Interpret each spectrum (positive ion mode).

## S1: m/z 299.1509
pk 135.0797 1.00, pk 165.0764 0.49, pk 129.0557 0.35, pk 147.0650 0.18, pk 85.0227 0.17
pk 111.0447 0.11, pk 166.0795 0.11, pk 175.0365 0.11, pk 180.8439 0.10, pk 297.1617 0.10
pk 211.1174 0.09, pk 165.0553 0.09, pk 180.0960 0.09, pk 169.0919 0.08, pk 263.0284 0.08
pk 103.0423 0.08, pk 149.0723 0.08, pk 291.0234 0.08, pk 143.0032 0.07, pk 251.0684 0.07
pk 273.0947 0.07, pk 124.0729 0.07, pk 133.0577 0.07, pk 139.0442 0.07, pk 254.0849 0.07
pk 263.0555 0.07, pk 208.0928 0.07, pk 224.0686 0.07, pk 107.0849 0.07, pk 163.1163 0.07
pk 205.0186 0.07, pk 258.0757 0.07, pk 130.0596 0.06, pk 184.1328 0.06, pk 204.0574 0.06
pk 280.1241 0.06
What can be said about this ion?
Ion formula probably C15H23O6+. A better scan would help confirm this. Retention time: 261 s.

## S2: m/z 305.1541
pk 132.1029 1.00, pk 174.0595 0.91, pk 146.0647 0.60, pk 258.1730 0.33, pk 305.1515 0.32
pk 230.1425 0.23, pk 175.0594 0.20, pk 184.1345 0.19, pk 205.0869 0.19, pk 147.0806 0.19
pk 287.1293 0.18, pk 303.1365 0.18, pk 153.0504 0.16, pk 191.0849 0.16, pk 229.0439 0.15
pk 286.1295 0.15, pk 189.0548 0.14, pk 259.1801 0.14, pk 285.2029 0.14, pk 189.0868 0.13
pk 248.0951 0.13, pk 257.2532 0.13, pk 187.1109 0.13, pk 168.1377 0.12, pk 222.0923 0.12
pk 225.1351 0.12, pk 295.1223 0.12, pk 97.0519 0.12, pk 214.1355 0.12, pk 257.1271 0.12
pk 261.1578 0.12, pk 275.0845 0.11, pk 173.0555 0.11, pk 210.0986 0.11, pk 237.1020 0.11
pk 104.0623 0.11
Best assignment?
C13H25N2O4S+; most likely C13H24N2O4S as [M+H]+. No structure assigned. A better scan would help confirm this. Retention time: 263 s.
Peak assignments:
305.1515 C13H25N2O4S+ precursor
248.0951 C10H18NO4S+ loss of C3H7N
225.1351 C12H19NO3+•
191.0849 C7H15N2O2S+
189.0868 C7H13N2O4+
184.1345 C10H18NO2+
174.0595 C7H12NO2S+
173.0555 C6H9N2O4+
168.1377 C10H18NO+
147.0806 C10H11O+
146.0647 C6H12NOS+
132.1029 C6H14NO2+
104.0623 C8H8+•
Structure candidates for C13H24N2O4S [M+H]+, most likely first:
N-acetyl-methionyl-leucine, CSCCC(NC(C)=O)C(=O)NC(CC(C)C)C(=O)O: 9%
N-acetyl-methionyl-isoleucine, CCC(C)C(NC(=O)C(CCSC)NC(C)=O)C(=O)O: 6%
something else: 85%

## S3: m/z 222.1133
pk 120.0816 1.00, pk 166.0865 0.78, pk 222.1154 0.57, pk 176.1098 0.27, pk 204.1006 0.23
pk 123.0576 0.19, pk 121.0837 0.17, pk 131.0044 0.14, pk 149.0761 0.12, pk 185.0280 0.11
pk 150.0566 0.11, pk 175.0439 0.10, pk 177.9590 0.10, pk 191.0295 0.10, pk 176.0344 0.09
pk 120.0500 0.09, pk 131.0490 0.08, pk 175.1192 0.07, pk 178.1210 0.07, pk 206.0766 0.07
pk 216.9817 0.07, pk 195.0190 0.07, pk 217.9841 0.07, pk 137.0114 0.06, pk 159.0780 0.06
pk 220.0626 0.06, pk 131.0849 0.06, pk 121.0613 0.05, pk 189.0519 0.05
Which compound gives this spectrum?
Ranked ion formulas (unconfirmed): C12H16NO3+ (score 0.56, explains 27%). The first would be C12H15NO3 as [M+H]+. Assuming C12H16NO3+: fragment formulas: 166.0865 C9H12NO2+, 131.0849 C10H11+, 131.0490 C9H7O+, 120.0816 C8H10N+. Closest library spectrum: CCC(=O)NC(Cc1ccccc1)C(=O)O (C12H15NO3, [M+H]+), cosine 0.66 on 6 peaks; too weak to name it. Retention time: 264 s.

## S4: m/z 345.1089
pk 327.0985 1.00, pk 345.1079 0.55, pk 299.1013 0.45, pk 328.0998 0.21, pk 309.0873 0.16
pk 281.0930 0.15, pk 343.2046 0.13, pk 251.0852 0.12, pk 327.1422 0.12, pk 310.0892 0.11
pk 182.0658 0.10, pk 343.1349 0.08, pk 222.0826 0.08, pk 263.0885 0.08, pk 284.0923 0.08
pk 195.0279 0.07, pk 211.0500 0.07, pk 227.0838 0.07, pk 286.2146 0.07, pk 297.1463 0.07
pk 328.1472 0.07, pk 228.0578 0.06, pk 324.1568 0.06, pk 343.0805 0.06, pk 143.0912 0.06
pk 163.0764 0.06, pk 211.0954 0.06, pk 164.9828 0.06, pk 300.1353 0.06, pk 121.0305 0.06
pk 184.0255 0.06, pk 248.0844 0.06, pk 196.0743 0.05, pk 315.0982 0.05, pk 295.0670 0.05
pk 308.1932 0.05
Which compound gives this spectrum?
Ion formula probably C17H17N2O6+. Retention time: 265 s.
Peak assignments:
345.1079 C17H17N2O6+ precursor
327.0985 C17H15N2O5+ loss of H2O
315.0982 C16H15N2O5+ loss of CH2O
309.0873 C17H13N2O4+ loss of 2 H2O
284.0923 C16H14NO4+ loss of CH3NO2
281.0930 C16H13N2O3+ loss of CH2O2 + H2O
211.0500 C12H7N2O2+
184.0255 C7H6NO5+
163.0764 C10H11O2+

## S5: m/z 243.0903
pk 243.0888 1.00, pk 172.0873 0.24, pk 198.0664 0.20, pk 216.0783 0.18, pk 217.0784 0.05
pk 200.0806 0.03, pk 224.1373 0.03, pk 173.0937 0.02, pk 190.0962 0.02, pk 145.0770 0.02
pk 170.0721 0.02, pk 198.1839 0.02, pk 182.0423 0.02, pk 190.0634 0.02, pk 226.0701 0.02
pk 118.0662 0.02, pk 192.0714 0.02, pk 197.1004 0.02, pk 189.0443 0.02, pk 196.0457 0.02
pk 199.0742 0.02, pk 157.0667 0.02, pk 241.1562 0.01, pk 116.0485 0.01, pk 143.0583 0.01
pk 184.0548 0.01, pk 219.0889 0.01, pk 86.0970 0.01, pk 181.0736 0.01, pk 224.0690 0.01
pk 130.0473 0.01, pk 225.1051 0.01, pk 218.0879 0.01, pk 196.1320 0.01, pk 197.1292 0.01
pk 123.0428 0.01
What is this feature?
Neutral losses: HCN to 216.0783. Small ions: 118.0662 C8H8N+, 86.0970 C5H12N+. Formula: undetermined. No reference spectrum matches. Retention time: 265 s.

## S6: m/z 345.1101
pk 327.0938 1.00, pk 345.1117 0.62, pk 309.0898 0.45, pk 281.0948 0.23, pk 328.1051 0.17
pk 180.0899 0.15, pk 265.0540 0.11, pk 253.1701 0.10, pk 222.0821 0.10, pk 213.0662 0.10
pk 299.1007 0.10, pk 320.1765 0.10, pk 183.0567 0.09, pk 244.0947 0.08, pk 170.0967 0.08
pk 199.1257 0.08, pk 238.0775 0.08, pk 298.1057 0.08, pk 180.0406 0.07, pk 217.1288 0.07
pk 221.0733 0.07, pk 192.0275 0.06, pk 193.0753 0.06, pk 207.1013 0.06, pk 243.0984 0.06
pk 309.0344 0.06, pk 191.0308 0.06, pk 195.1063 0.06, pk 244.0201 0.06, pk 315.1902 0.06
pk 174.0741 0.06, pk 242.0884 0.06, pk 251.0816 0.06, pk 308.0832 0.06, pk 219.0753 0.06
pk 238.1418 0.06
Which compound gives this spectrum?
Neutral losses: 2 H2O to 309.0898, CH2O2 + H2O to 281.0948. Small ions: 170.0967 C12H12N+. Formula: undetermined. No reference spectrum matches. Retention time: 266 s.

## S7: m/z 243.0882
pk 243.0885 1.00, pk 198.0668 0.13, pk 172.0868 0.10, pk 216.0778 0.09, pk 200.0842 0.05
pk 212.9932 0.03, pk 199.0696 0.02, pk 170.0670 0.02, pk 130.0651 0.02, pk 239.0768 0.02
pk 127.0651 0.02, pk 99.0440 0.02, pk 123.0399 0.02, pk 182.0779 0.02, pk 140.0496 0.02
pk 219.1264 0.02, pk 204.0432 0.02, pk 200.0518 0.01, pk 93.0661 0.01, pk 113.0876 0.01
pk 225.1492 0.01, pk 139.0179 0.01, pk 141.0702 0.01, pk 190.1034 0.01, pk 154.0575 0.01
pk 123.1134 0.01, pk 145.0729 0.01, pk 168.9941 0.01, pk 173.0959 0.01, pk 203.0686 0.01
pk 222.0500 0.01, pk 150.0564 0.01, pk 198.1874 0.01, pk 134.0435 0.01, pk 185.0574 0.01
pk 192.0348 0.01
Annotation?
[M+H]+ of C12H10N4O2; best candidate, uncertain: lumichrome, Cc1cc2nc3[nH]c(=O)[nH]c(=O)c3nc2cc1C. Likely class: Pteridines and derivatives. Retention time: 268 s.
Peak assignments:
243.0885 C12H11N4O2+ precursor
216.0778 C11H10N3O2+ loss of HCN
198.0668 C11H8N3O+ loss of CH3NO
172.0868 C10H10N3+ loss of C2HNO2
140.0496 C10H6N+
130.0651 C9H8N+
99.0440 C5H7O2+
Structure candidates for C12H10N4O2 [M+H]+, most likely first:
lumichrome, Cc1cc2nc3[nH]c(=O)[nH]c(=O)c3nc2cc1C: 58%
something else: 42%

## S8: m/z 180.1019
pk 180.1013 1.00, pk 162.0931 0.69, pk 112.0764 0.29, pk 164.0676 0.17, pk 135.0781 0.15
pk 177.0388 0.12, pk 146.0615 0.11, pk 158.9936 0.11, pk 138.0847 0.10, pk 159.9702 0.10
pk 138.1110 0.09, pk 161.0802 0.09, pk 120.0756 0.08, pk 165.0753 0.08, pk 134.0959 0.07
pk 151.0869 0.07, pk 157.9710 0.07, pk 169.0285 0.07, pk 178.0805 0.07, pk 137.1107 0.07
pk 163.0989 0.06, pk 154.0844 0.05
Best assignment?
C10H14NO2+; most likely C10H13NO2 as [M+H]+. No structure assigned. Retention time: 269 s.

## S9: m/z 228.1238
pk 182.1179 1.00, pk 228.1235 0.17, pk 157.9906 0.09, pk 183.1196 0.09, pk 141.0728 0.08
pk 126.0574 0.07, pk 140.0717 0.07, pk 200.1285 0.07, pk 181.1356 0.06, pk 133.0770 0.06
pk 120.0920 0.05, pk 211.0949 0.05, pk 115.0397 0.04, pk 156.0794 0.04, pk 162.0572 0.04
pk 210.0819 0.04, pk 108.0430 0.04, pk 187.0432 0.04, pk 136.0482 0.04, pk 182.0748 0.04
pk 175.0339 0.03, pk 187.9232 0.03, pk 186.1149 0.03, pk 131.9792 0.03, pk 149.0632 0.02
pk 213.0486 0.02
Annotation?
C11H18NO4+; most likely C11H17NO4 as [M+H]+. No structure assigned. Likely class: Carboxylic acids and derivatives. Retention time: 270 s.
Peak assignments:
228.1235 C11H18NO4+ precursor
200.1285 C10H18NO3+ loss of CO
182.1179 C10H16NO2+ loss of CH2O2
140.0717 C7H10NO2+ loss of C4H8O2
115.0397 C5H7O3+

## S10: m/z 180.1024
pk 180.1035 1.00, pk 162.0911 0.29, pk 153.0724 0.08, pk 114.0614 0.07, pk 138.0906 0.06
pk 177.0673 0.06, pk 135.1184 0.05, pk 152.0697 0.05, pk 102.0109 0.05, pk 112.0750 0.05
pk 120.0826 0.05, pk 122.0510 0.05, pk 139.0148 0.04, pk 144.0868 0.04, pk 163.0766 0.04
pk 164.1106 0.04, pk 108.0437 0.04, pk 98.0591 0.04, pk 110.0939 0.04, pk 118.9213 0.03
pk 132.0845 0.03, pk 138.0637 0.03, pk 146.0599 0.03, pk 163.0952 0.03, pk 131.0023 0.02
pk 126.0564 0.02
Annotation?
C10H14NO2+; most likely C10H13NO2 as [M+H]+. No structure assigned. Retention time: 271 s.

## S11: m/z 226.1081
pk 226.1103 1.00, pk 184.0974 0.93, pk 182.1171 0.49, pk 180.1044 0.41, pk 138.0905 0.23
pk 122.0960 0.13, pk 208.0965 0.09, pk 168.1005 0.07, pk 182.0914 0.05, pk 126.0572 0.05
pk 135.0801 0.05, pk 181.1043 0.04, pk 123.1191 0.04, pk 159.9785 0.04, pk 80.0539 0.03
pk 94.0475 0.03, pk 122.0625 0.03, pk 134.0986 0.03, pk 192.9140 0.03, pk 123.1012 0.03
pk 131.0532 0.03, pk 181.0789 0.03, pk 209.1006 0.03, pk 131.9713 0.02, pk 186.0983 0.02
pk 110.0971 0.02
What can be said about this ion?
Neutral losses: C2H2O to 184.0974, CO2 to 182.1171. Small ions: 122.0960 C8H12N+. Formula: undetermined. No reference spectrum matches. Retention time: 272 s.

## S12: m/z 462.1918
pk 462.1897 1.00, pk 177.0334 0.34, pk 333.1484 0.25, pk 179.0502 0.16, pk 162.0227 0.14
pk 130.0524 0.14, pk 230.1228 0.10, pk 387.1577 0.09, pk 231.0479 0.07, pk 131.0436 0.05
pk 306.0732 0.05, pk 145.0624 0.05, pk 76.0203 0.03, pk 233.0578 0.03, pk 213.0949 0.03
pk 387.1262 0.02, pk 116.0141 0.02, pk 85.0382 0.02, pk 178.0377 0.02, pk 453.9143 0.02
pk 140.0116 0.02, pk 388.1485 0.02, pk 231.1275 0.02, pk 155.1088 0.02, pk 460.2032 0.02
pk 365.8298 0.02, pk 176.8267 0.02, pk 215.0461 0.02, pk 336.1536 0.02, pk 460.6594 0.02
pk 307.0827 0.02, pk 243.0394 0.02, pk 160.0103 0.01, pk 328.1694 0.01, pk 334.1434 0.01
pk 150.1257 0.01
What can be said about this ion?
C19H32N3O8S+; most likely C19H31N3O8S as [M+H]+. No structure assigned. Likely class: Carboxylic acids and derivatives. Retention time: 272 s.
Peak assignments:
462.1897 C19H32N3O8S+ precursor
387.1577 C17H27N2O6S+ loss of C2H5NO2
334.1434 C13H24N3O5S+
333.1484 C14H25N2O5S+
328.1694 C15H26N3O3S+
243.0394 C12H7N2O4+
231.0479 C13H11O2S+
230.1228 C11H20NO2S+
215.0461 C11H7N2O3+
213.0949 C11H17O2S+
179.0502 C13H7O+
162.0227 C5H8NO3S+
130.0524 C8H6N2+•

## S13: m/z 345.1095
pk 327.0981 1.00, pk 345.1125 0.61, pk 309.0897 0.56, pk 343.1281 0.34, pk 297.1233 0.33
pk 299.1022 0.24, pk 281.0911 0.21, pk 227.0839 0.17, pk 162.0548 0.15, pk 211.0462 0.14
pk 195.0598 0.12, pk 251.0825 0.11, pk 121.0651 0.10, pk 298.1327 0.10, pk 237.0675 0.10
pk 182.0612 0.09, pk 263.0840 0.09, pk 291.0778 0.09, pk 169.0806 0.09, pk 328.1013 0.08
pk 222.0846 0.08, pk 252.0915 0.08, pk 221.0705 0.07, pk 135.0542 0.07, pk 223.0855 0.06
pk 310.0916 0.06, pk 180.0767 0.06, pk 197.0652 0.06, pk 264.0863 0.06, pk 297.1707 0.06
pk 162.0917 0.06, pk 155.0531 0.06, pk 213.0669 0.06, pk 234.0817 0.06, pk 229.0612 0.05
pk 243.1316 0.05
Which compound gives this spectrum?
Neutral losses: H2O to 327.0981, 2 H2O to 309.0897. Formula: undetermined. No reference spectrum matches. Retention time: 272 s.

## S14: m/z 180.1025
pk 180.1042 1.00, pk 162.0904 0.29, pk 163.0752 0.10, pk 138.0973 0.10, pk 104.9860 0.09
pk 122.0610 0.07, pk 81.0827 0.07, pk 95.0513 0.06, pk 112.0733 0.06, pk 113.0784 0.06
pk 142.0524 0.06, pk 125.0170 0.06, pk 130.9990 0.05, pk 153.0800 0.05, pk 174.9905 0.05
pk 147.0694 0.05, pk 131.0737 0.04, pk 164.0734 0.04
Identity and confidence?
Neutral losses: NH3 to 163.0752. Small ions: 122.0610 C7H8NO+. Formula: undetermined. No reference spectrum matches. Retention time: 273 s.

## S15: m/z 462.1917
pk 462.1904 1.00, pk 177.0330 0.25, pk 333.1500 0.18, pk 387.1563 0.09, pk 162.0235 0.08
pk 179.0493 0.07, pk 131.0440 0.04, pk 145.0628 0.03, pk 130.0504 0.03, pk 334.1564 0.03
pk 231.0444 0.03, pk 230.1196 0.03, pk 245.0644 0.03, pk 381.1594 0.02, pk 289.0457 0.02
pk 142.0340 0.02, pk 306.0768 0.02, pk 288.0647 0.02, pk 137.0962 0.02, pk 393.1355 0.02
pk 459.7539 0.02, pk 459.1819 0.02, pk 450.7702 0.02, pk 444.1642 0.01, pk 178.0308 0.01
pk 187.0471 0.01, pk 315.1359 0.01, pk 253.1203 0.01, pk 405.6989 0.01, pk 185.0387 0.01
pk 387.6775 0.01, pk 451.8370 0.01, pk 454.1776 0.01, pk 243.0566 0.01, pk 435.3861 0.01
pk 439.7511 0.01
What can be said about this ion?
C19H32N3O8S+; most likely C19H31N3O8S as [M+H]+. No structure assigned. Likely class: Carboxylic acids and derivatives. A better scan would help confirm this. Retention time: 273 s.
Peak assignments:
462.1904 C19H32N3O8S+ precursor
381.1594 C16H29O8S+ loss of C3H3N3
333.1500 C14H25N2O5S+
315.1359 C17H19N2O4+
306.0768 C10H16N3O6S+
288.0647 C10H14N3O5S+
253.1203 C12H17N2O4+
245.0644 C14H13O2S+
142.0340 C2H8NO6+
137.0962 C9H13O+
130.0504 C5H8NO3+

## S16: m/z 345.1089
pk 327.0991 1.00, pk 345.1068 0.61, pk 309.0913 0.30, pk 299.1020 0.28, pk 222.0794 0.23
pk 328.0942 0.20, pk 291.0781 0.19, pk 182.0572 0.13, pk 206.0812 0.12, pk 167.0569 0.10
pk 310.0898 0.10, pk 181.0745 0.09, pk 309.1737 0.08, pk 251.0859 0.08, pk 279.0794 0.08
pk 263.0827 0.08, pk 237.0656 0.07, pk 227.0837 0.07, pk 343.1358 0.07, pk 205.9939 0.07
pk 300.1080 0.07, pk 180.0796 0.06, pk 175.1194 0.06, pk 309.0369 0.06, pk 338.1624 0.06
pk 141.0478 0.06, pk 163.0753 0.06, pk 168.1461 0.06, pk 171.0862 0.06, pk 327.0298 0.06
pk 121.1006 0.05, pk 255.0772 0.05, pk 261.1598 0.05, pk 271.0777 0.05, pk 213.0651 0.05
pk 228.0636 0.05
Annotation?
Ion formula probably C17H17N2O6+. Retention time: 274 s.
Peak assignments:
345.1068 C17H17N2O6+ precursor
327.0991 C17H15N2O5+ loss of H2O
299.1020 C16H15N2O4+ loss of CH2O2
291.0781 C17H11N2O3+ loss of 3 H2O
263.0827 C16H11N2O2+ loss of CH6O4
255.0772 C14H11N2O3+ loss of C3H6O3
237.0656 C14H9N2O2+
222.0794 C14H10N2O+•
213.0651 C12H9N2O2+
206.0812 C11H12NO3+
182.0572 C9H10O4+•
163.0753 C10H11O2+
121.1006 C9H13+

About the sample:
Organism or sample type: Mus musculus
MS platform: maXis
Sample: material: liver; treatment: poly I:C, no Streptococcus
Dataset: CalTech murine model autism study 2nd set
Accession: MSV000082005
